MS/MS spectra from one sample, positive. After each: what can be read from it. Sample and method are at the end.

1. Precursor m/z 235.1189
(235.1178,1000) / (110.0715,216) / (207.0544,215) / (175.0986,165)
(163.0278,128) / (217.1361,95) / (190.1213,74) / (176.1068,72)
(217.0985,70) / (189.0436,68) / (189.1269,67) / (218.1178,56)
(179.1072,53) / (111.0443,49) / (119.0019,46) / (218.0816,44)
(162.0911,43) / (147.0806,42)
Mass differences fit C2H4O2 to 175.0986. By mass alone: 110.0715 C5H8N3+. Commonly read as 110.0715 (histidine immonium), though other structures fit. RT 1.0 min.

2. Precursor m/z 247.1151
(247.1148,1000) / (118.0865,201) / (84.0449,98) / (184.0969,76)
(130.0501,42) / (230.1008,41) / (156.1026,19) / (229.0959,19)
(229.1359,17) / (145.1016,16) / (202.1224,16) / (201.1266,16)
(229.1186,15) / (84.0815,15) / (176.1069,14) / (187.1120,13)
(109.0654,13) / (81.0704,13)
By mass alone: 145.1016 C11H13+, 118.0865 C5H12NO2+, 109.0654 C7H9O+, 81.0704 C6H9+. RT 1.2 min.

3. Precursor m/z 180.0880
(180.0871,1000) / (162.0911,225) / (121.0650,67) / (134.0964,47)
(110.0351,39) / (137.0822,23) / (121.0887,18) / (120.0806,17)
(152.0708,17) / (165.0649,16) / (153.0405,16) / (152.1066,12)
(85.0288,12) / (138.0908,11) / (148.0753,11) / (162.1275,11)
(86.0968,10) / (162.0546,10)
Tentative composition C7H10N5O+. This scan alone may not settle the call. RT 1.1 min.

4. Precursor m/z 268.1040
(136.0618,1000) C5H6N5+ protonated adenine / (209.1281,50) / (268.1061,45) C10H14N5O4+ (precursor)
Likely Adenosine, Nc1ncnc2c1ncn2C1OC(CO)C(O)C1O (C10H13N5O4, [M+H]+). Estimated probability 0.81. RT 1.0 min.
Possible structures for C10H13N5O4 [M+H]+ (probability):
81% Adenosine, Nc1ncnc2c1ncn2C1OC(CO)C(O)C1O
19% none of these

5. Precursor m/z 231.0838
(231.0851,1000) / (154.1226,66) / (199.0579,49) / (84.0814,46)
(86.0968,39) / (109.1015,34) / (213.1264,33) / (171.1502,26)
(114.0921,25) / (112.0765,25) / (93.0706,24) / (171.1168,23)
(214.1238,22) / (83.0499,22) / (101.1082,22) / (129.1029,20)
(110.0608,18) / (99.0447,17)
Mass differences fit CH4O to 199.0579. By mass alone: 171.1168 C13H15+. RT 1.0 min.

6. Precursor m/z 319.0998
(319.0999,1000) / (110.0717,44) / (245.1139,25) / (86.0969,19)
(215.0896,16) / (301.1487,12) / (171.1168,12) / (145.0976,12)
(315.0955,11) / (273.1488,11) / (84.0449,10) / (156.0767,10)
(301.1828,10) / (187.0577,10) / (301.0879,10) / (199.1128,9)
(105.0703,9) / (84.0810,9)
Mass differences fit C5H8O4 to 187.0577. By mass alone: 171.1168 C13H15+, 156.0767 C6H10N3O2+, 145.0976 C6H13N2O2+, 110.0717 C5H8N3+, 105.0703 C8H9+, 86.0969 C5H12N+, 84.0810 C5H10N+, 84.0449 C4H6NO+. Commonly read as 110.0717 (histidine immonium), 86.0969 (leucine or isoleucine immonium), 84.0810 (lysine or pipecolate immonium), though other structures fit. RT 0.9 min.

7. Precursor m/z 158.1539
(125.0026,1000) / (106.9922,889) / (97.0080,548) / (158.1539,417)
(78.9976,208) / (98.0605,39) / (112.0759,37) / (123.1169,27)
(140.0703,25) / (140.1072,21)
Tentative composition C9H20NO+. This scan alone may not settle the call. Much of the strong signal is not assigned to this ion. RT 0.9 min.

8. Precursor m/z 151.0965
(89.0602,1000) C4H9O2+ (piece *CCOCCO) / (128.0193,304) / (100.0247,162) / (105.0036,82)
(110.0089,44) / (82.0143,41) / (86.9931,36) / (107.0707,33)
(133.0759,31) / (146.0297,27) / (133.0860,26) / (118.0352,22)
Likely Triethylene glycol, OCCOCCOCCO (C6H14O4, [M+H]+). Estimated probability 0.80. RT 1.0 min.
Possible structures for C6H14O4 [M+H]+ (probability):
80% Triethylene glycol, OCCOCCOCCO
20% none of these

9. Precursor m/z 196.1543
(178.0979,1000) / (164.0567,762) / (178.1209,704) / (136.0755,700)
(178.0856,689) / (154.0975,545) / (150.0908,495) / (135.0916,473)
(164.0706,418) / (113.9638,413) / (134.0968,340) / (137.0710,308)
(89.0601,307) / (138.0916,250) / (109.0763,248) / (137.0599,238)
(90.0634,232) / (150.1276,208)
Tentative composition C8H22NO4+. The call may need more than this one scan. RT 1.0 min.

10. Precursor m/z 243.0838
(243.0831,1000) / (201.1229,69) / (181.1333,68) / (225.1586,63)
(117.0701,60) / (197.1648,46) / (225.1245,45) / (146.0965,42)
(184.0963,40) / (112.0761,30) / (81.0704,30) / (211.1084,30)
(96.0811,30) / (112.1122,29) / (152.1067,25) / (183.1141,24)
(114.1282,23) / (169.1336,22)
By mass alone: 117.0701 C9H9+, 112.0761 C6H10NO+, 96.0811 C6H10N+, 81.0704 C6H9+. RT 1.1 min.

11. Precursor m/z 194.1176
(194.1169,1000) C11H16NO2+ (precursor) / (135.0441,284) C8H7O2+ (C3H9N lost) / (176.1065,124) C11H14NO+ (H2O lost) / (86.0969,85) C5H12N+
(175.1189,54) / (85.0289,51) C4H5O2+ / (127.0392,47) / (99.0444,42) C5H7O2+ (C6H9N lost)
(147.0633,39) / (149.1069,34) / (138.0656,31) / (107.0494,25) C7H7O+ (C4H9NO lost)
(80.0501,22) C5H6N+ / (159.0652,21) / (148.0758,21) C9H10NO+ (C2H6O lost) / (176.0691,20)
(124.0505,19) / (148.1119,18) C10H14N+ (CH2O2 lost)
C11H16NO2+; most likely C11H15NO2 as [M+H]+. No structure assigned. Estimated probability 0.81. RT 0.9 min.

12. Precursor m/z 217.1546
(217.1554,1000) C10H21N2O3+ (precursor) / (80.9484,539) / (118.0864,536) C5H12NO2+ (C5H9NO lost) / (171.1491,319) C9H19N2O+ (CH2O2 lost)
(95.0860,136) C7H11+ / (90.9771,123) / (171.1173,122) / (114.0554,121) C5H8NO2+
(175.1110,118) / (172.0967,104) C8H14NO3+ (C2H7N lost) / (95.0497,103) C6H7O+ / (84.0813,103) C5H10N+
(97.0651,94) C6H9O+ / (157.0998,85) / (83.0499,78) C5H7O+ / (155.0701,76)
(137.0959,75) C9H13O+ (CH8N2O2 lost) / (93.0703,73) C7H9+
C10H21N2O3+; most likely C10H20N2O3 as [M+H]+. No structure assigned. Estimated probability 0.81. RT 1.1 min.

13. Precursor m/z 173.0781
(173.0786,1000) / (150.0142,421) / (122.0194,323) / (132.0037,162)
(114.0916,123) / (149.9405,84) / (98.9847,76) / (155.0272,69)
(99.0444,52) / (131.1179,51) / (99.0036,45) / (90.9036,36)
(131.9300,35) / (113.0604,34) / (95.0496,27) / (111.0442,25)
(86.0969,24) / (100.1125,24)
Tentative composition C6H14NaO4+. RT 1.1 min.

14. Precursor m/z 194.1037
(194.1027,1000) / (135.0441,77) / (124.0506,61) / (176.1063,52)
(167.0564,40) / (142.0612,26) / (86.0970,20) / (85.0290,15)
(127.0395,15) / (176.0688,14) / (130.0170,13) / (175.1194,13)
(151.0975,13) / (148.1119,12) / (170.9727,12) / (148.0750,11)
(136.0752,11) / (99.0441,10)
Composition C8H12N5O+; not identified further. This scan alone may not settle the call. RT 1.1 min.

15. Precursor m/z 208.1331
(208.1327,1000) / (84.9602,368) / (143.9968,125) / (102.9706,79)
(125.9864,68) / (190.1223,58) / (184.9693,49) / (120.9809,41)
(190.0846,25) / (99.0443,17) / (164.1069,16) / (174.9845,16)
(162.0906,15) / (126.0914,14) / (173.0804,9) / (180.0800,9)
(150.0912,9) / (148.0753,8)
Tentative composition C12H18NO2+. The call may need more than this one scan. RT 1.0 min.

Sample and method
Source given for the study: environmental samples
MS platform: Q Exactive
Preparation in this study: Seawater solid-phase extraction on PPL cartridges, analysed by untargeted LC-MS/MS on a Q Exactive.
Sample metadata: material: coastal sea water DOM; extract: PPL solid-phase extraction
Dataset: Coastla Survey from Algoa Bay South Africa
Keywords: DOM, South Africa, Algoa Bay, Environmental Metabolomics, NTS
